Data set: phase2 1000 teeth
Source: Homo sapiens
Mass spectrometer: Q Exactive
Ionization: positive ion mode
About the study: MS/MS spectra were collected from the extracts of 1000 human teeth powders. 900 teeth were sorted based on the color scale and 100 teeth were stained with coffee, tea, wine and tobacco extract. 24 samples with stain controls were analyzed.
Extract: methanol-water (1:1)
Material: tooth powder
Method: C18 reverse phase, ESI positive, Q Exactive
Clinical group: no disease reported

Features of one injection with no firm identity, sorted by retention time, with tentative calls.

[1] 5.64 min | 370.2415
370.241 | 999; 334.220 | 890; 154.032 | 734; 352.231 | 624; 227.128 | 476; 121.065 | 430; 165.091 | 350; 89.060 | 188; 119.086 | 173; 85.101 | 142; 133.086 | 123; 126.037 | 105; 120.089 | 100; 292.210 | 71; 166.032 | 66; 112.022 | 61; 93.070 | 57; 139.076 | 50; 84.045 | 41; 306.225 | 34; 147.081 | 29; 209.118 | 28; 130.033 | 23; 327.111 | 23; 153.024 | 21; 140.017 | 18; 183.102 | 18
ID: Neutral losses: H2O to 352.231, 2 H2O to 334.220. By mass alone: 133.086 C6H13O3+, 121.065 C8H9O+, 119.086 C9H11+, 89.060 C4H9O2+, 85.101 C6H13+. Possible markers: 89.060 (polyethylene glycol unit). Formula: undetermined. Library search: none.

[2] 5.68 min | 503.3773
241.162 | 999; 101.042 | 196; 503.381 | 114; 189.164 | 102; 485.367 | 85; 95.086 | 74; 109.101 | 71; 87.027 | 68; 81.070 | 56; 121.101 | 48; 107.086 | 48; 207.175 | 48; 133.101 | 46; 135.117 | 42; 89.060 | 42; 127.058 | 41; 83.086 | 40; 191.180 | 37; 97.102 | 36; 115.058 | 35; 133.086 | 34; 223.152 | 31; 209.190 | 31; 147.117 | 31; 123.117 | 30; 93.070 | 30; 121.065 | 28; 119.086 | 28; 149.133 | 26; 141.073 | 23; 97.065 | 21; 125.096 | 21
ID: Ion formula probably C27H52NO7+. What was isolated is the M+1 isotope of that ion.

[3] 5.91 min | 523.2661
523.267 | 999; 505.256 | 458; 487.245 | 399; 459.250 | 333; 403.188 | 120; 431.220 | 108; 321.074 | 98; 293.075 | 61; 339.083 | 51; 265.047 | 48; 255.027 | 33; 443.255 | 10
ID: Neutral losses: H2O to 505.256, 2 H2O to 487.245, CH2O2 + H2O to 459.250. Tentative formulas, best first: C26H39N2O9+, score 0.67. Top candidate: [M+H]+ of C26H38N2O9. Under C26H39N2O9+: fragments: 505.256 C26H37N2O8+, 487.245 C26H35N2O7+. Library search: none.

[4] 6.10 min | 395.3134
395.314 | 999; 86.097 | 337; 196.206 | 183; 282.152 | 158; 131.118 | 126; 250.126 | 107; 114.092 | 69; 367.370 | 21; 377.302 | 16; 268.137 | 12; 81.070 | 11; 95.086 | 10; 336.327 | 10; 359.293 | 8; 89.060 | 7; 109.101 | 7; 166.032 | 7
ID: By mass alone: 131.118 C6H15N2O+, 114.092 C6H12NO+, 86.097 C5H12N+. Possible markers: 86.097 (leucine or isoleucine immonium). Formula: undetermined. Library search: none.

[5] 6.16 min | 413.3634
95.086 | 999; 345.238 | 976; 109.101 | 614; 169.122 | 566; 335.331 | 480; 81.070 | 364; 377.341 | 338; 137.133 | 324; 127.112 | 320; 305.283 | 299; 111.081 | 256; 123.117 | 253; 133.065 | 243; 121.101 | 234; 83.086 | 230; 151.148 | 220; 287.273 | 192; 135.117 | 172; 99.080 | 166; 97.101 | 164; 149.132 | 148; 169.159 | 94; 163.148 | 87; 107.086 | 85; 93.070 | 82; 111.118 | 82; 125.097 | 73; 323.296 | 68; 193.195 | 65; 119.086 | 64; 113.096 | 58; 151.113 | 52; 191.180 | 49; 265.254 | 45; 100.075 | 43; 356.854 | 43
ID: Fragments: 335.331 C23H43O+, 169.122 C10H17O2+, 109.101 C8H13+, 95.086 C7H11+. Likely formula C25H48O4 ([M+H]+, ion C25H49O4+).

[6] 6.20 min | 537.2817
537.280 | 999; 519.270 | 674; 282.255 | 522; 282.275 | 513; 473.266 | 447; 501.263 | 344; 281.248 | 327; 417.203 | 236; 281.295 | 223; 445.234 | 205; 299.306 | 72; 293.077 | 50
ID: Neutral losses: H2O to 519.270, 2 H2O to 501.263, CH2O2 + H2O to 473.266. Peaks explained: 473.266 C29H38NaO4+, 417.203 C25H30NaO4+, 281.248 C18H33O2+. Likely formula C30H42O7 ([M+Na]+, ion C30H42NaO7+).
Structure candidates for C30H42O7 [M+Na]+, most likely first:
Cucurbitacin I, CC(C)(O)C=CC(=O)C(C)(O)C1C(O)CC2(C)C3CC=C4C(C=C(O)C(=O)C4(C)C)C3(C)C(=O)CC12C 35%
not listed 65%

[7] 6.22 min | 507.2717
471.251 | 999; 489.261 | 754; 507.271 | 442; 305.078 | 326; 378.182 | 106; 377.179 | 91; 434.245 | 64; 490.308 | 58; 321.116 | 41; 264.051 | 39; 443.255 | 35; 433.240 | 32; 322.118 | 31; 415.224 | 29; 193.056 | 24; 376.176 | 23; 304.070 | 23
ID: Neutral losses: H2O to 489.261, 2 H2O to 471.251. [M+Na]+ of C29H40O6; a weak lead is CCCc1ccc(C2OC(C(O)CO)C3OC(c4ccc(CCC)cc4)OC(CCC)C3O2)cc1 or something close to it. This ion alone may not settle the call.

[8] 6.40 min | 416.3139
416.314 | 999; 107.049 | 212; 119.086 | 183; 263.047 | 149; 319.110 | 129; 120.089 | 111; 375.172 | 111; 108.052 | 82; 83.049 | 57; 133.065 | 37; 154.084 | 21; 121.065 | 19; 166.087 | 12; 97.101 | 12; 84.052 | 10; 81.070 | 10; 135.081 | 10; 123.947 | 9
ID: The ion is C24H43NNaO3+. This ion alone may not settle the call.

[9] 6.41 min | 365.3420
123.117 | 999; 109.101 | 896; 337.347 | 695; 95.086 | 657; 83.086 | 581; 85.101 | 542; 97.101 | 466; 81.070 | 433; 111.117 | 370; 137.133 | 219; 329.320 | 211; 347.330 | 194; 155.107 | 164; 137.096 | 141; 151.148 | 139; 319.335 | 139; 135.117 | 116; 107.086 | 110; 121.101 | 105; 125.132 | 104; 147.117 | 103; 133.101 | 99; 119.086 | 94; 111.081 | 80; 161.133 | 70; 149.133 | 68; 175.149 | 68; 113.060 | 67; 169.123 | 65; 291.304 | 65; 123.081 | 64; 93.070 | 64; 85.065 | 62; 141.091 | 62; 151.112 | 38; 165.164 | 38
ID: Neutral losses: CO to 337.347. Fragments: 337.347 C23H45O+, 123.117 C9H15+, 109.101 C8H13+, 95.086 C7H11+, 85.101 C6H13+, 83.086 C6H11+. A weak lead: FA 24:2, C24H44O2, [M+H]+.

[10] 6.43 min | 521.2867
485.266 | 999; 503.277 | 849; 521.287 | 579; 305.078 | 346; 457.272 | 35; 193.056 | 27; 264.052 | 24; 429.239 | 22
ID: Neutral losses: H2O to 503.277, 2 H2O to 485.266. Ion formula probably C30H42NaO6+. This ion alone may not settle the call.

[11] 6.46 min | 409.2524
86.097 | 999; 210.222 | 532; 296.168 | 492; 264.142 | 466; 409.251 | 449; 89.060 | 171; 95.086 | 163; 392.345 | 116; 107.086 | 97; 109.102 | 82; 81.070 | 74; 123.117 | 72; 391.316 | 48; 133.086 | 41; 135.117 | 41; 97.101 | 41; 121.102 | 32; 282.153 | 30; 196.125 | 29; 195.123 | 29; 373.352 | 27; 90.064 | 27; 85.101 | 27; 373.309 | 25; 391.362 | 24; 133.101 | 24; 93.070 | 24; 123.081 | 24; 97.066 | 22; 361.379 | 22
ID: Tentative formulas, best first: C22H37N2O3S+, score 0.59. Top candidate: [M+H]+ of C22H36N2O3S. Under C22H37N2O3S+: main product ions: 210.222 C14H28N+, 86.097 C5H12N+. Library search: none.

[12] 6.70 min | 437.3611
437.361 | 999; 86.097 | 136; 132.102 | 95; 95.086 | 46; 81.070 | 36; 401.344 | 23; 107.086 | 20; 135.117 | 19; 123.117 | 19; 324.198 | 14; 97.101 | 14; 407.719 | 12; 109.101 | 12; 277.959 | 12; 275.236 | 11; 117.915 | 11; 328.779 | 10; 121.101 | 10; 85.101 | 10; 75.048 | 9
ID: By mass alone: 132.102 C6H14NO2+, 107.086 C8H11+, 95.086 C7H11+, 86.097 C5H12N+, 81.070 C6H9+. Possible markers: 86.097 (leucine or isoleucine immonium). Formula: undetermined. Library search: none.

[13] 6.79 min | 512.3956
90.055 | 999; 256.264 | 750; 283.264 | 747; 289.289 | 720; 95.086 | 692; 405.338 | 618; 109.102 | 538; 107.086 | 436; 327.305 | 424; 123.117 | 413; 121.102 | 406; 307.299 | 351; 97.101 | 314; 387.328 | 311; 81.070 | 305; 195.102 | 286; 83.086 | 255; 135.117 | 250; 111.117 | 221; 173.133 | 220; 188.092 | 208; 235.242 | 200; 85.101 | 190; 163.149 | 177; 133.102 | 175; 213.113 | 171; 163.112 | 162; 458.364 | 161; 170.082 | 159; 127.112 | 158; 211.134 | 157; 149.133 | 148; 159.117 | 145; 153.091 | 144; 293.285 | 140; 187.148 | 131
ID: Neutral losses: 3 H2O to 458.364. Fragment formulas: 289.289 C21H37+, 283.264 C18H35O2+, 256.264 C16H34NO+, 90.055 C3H8NO2+. Ion formula probably C29H54NO6+.

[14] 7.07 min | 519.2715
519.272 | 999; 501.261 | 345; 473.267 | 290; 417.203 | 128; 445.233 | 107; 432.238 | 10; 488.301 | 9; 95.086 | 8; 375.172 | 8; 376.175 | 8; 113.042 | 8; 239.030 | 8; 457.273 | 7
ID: Neutral losses: H2O to 501.261, CH2O2 to 473.267. Tentative formulas, best first: C27H39N2O8+, score 0.88. Top candidate: [M+H]+ of C27H38N2O8. Under C27H39N2O8+: fragment formulas: 501.261 C27H37N2O7+, 473.267 C26H37N2O6+. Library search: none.

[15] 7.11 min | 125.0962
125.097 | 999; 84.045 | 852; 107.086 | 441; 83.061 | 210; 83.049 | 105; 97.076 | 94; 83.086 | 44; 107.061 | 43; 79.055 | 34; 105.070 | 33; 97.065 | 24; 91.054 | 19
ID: Neutral losses: H2O to 107.086, C3H6 to 83.049. Assigned ions: 107.086 C8H11+, 83.049 C5H7O+. Ion formula probably C8H13O+.

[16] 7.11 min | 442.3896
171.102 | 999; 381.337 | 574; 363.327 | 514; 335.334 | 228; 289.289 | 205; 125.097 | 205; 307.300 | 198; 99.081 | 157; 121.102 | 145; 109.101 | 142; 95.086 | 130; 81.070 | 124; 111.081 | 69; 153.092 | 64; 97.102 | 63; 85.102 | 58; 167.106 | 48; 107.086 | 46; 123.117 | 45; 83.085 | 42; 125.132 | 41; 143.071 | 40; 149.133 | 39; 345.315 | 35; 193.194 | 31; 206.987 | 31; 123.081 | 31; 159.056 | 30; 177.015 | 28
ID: Assigned ions: 381.337 C24H45O3+, 171.102 C9H15O3+. Likely formula C26H48O4 ([M+NH4]+, ion C26H52NO4+).

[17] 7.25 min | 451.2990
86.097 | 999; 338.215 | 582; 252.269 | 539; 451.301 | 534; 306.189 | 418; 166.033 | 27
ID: By mass alone: 86.097 C5H12N+. Possible markers: 86.097 (leucine or isoleucine immonium). Tentative formulas, best first: C25H43N2O3S+, score 0.60. Top candidate: [M+H]+ of C25H42N2O3S. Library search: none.
